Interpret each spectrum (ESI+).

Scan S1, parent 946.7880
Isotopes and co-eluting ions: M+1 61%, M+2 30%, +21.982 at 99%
79.056,39 <C6H7+>;
81.071,100 <C6H9+>;
83.086,46 <C6H11+>;
93.071,34 <C7H9+>;
95.086,80 <C7H11+>;
109.102,100 <C8H13+>;
121.102,51 <C9H13+>;
131.086,35 <C10H11+>;
147.118,42 <C11H15+>;
228.915,37;
491.375,59;
493.391,72;
598.492,82;
599.497,62 <C38H65NO4+•>;
601.519,72;
649.510,40 <C42H67NO4+•>;
650.524,47;
651.525,47
Identity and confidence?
Best ion formula, uncertain: C61H104NO6+. Class: Glycerolipids. Eluted at 15.6 min. Energy setting: 25.

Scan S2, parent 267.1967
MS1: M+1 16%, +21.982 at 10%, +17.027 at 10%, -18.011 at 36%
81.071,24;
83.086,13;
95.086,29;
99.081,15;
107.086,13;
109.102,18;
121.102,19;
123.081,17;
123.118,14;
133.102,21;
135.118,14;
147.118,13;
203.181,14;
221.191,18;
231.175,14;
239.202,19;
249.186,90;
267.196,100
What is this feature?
Precursor loses H2O to 249.186, CO to 239.202, CH2O2 to 221.191, CH2O2 + H2O to 203.181. By mass alone: 147.118 C11H15+, 135.118 C10H15+, 133.102 C10H13+, 123.118 C9H15+, 123.081 C8H11O+, 121.102 C9H13+, 109.102 C8H13+, 107.086 C8H11+, 99.081 C6H11O+, 95.086 C7H11+, 83.086 C6H11+, 81.071 C6H9+. No confident formula. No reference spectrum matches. Eluted at 15.7 min. Energy setting: 25.

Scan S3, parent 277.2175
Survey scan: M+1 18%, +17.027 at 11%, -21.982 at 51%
81.071,12 <C6H9+>;
93.071,7 <C7H9+>;
95.086,8 <C7H11+>;
105.071,7 <C8H9+>;
107.086,8 <C8H11+>;
119.086,12 <C9H11+>;
121.102,10 <C9H13+>;
133.102,14 <C10H13+>;
135.118,9 <C10H15+>;
147.117,8 <C11H15+>;
149.133,9 <C11H17+>;
161.133,7 <C12H17+>;
165.092,10 <C10H13O2+>;
231.212,20;
241.195,7;
249.223,13 <C17H29O+ (CO lost)>;
259.207,17;
277.217,100 <C18H29O2+ (precursor)>
Identity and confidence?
Ion formula C18H29O2+; adduct and structure open. May be an in-source fragment. Eluted at 15.7 min. Energy setting: 25.

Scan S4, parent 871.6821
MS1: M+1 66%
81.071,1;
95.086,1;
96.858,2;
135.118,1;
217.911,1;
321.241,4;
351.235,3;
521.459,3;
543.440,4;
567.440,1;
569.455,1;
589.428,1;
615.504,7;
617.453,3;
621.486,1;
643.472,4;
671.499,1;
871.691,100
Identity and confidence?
Best ion formula, uncertain: C55H92NaO6+. Eluted at 15.7 min. Energy setting: 25.

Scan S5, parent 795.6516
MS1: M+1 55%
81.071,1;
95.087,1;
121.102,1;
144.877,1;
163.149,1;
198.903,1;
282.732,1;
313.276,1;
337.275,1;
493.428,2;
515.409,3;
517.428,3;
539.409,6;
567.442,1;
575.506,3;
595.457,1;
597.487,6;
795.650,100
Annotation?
Best ion formula, uncertain: C49H88NaO6+. Another ion of the same compound would help confirm this. Eluted at 15.7 min. Energy setting: 25.

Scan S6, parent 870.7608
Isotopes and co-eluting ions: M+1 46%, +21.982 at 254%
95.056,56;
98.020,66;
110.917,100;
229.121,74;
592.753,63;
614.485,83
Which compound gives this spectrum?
Ion formula C55H100NO6+; adduct and structure open. This scan alone may not settle the call. Eluted at 15.7 min. Energy setting: 25.

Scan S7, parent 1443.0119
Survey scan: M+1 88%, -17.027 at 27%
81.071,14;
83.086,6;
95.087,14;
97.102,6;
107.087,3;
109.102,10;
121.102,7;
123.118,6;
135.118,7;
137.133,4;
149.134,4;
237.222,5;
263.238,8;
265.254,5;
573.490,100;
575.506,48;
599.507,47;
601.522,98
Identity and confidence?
Ion formula C79H146NO17P2+; adduct and structure open. Much of the strong signal is not assigned to this ion. Eluted at 15.7 min. Energy setting: 25.

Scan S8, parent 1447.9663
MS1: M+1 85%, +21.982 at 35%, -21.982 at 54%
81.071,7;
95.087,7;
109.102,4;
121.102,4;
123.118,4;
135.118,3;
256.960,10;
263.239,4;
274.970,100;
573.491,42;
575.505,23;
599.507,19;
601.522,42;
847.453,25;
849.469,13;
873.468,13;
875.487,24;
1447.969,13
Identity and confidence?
Best ion formula, uncertain: C79H142NaO17P2+. Much of the strong signal is not assigned to this ion. Eluted at 15.7 min. Energy setting: 25.

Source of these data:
Organism: Mus musculus
Mass spectrometer: Thermo Q Exactive Plus Orbitrap
Method: positive mode, reversed phase C18
Time: 16 weeks
Material: liver
Genotype: LBP overexpression knock-in (LBP KI/KI)
Treatment: normal diet
Sample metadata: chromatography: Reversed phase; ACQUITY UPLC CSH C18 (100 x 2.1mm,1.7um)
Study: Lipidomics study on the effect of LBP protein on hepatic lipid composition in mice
